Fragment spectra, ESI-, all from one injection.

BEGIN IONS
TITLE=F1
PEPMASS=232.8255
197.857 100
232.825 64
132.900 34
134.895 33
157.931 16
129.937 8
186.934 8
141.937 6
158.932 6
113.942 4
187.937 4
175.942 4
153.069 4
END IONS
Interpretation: Reads as inorganic or metal-containing ion. (p = 0.80). Retention time: 449 s. Energy setting: 30.

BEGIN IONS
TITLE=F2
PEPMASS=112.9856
68.996 100 CF3- loss of CO2
112.986 24 C2F3O2- (precursor)
44.998 6
END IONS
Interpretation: Likely Trifluoroacetic acid, O=C(O)C(F)(F)F (C2HF3O2, [M-H]-). (p = 0.82). Retention time: 448 s. Energy setting: 30.
Chance of each structure for C2HF3O2 [M-H]-: 82% Trifluoroacetic acid, O=C(O)C(F)(F)F; 18% not listed

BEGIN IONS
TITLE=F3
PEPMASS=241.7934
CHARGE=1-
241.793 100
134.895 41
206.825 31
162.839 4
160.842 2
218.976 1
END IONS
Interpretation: Reads as inorganic or metal-containing ion. (p = 0.80). Retention time: 448 s. Energy setting: 30.

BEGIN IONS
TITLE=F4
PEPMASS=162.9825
118.993 100 C2F5- loss of CO2
119.908 21
116.921 13
91.055 8
127.871 4
119.050 4
125.875 3
END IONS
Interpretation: Likely PFPrA, O=C(O)C(F)(F)C(F)(F)F (C3HF5O2, [M-H]-). (p = 0.89). Retention time: 450 s. Energy setting: 30.
Chance of each structure for C3HF5O2 [M-H]-: 89% PFPrA, O=C(O)C(F)(F)C(F)(F)F; 11% not listed

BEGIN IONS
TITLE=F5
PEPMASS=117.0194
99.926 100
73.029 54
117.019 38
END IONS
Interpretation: The ion is C4H5O4-. The spectrum may be mixed. Retention time: 455 s. Energy setting: 30.

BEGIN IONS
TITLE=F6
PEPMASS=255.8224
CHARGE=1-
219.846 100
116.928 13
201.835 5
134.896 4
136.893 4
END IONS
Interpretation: Reads as inorganic or metal-containing ion. (p = 0.80). Retention time: 454 s. Energy setting: 30.

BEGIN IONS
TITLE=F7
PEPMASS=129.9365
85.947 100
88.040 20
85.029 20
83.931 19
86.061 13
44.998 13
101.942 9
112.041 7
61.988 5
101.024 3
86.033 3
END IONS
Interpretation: Reads as inorganic or metal-containing ion. (p = 0.80). Retention time: 454 s. Energy setting: 30.

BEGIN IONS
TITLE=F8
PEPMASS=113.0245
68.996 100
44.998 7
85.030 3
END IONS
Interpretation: C5H5O3-; most likely C5H6O3 as [M-H]-. No structure assigned. Much of the strong signal is not assigned to this ion. The spectrum may be mixed. Retention time: 450 s. Energy setting: 30.

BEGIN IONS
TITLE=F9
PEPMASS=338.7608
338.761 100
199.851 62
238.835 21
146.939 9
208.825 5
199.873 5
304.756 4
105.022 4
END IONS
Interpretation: Reads as inorganic or metal-containing ion. (p = 0.80). Retention time: 450 s. Energy setting: 30.

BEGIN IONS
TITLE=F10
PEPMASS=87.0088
87.009 100 C3H3O3- (precursor)
41.003 3 C2HO- loss of CH2O2
43.019 3 C2H3O- loss of CO2
76.440 1
43.502 1
60.486 1
53.662 1
END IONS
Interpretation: The ion is C3H3O3-. (p = 1.00). Retention time: 455 s. Energy setting: 30.

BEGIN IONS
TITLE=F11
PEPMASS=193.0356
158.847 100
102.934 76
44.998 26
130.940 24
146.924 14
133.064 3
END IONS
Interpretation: Ion formula probably C6H9O7-. This spectrum alone may not be enough to confirm it. Much of the strong signal is not assigned to this ion. The spectrum may be mixed. Retention time: 454 s. Energy setting: 30.

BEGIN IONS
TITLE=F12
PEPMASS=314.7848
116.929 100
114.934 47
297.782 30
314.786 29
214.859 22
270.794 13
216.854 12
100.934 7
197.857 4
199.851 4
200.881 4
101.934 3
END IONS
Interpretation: Reads as inorganic or metal-containing ion. (p = 0.80). Retention time: 449 s. Energy setting: 30.

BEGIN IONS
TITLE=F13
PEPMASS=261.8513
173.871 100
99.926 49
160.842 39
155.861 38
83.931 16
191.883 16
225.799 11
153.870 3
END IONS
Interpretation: Reads as inorganic or metal-containing ion. (p = 0.80). Retention time: 448 s. Energy setting: 30.

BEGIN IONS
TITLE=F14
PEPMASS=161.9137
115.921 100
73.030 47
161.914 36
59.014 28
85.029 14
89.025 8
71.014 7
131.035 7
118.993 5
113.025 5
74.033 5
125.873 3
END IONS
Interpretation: No formula scored well. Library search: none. Retention time: 450 s. Energy setting: 30.

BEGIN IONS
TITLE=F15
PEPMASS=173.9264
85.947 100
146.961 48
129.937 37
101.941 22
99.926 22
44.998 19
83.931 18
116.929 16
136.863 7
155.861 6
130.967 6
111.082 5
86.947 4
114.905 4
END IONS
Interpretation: Reads as inorganic or metal-containing ion. (p = 0.80). Retention time: 454 s. Energy setting: 30.

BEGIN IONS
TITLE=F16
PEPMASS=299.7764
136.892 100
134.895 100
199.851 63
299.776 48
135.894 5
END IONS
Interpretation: Reads as inorganic or metal-containing ion. (p = 0.80) The spectrum may be mixed. Retention time: 448 s. Energy setting: 30.

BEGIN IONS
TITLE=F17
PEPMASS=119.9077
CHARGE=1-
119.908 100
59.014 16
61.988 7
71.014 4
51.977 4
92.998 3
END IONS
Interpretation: No formula scored well. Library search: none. Retention time: 453 s. Energy setting: 30.

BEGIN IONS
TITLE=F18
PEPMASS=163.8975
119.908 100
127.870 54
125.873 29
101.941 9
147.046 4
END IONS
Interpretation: Reads as inorganic or metal-containing ion. (p = 0.80) The spectrum may be mixed. Retention time: 457 s. Energy setting: 30.

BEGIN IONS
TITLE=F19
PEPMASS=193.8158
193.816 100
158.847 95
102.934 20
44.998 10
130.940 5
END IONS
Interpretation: Reads as inorganic or metal-containing ion. (p = 0.80). Retention time: 456 s. Energy setting: 30.

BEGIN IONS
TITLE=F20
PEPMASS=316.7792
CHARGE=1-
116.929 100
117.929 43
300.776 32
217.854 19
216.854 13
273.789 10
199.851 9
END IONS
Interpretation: Reads as inorganic or metal-containing ion. (p = 0.80). Retention time: 449 s. Energy setting: 30.

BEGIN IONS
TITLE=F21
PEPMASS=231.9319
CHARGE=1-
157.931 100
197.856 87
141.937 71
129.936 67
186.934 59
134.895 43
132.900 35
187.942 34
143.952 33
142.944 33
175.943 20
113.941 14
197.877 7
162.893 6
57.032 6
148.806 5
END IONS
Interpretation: Reads as inorganic or metal-containing ion. (p = 0.80). Retention time: 449 s. Energy setting: 30.

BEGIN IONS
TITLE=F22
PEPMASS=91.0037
44.998 100 CHO2- loss of CH2O2
69.494 3
END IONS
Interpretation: The ion is C2H3O4-. This scan alone may not settle the call. (p = 0.96). Retention time: 454 s. Energy setting: 30.

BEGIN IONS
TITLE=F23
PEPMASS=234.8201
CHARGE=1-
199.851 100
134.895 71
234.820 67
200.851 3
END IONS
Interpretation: Reads as inorganic or metal-containing ion. (p = 0.80). Retention time: 449 s. Energy setting: 30.

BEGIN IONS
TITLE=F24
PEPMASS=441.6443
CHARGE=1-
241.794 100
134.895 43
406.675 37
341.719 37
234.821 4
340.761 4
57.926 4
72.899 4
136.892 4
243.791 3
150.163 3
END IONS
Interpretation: Reads as inorganic or metal-containing ion. (p = 0.80). Retention time: 449 s. Energy setting: 30.

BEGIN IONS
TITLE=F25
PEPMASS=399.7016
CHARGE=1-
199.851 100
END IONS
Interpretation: Reads as inorganic or metal-containing ion. (p = 0.80). Retention time: 448 s. Energy setting: 30.

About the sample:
Source: Lacticaseibacillus casei
MS platform: Thermo Orbitrap Exploris 120
Material: bacterial cells
Genotype: evolved strain
Medium: MRS
Method: negative ion mode, reversed phase
Dose: 1.5 mM
Treatment: hydrogen peroxide oxidative stress
Time: 2 hours
Dataset: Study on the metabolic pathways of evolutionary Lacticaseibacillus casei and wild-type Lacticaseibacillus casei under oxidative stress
